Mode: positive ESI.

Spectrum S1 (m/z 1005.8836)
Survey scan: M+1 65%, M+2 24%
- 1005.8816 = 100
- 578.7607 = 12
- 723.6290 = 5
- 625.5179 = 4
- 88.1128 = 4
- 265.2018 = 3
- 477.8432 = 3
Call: The ion is C64H118NaO6+. This ion alone may not settle the call. Eluted at 17.4 min. Energy setting: 25.

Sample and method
Organism or sample type: Homo sapiens
Mass spectrometer: Thermo Q Exactive Orbitrap
Genotype: STBD1 knockdown (shSTBD1)
Medium: DMEM with 10% fetal bovine serum
Method: positive ion mode
Strain: RCC4
Material: renal cancer cells
Extract: methanol-chloroform lipid extraction
Dataset: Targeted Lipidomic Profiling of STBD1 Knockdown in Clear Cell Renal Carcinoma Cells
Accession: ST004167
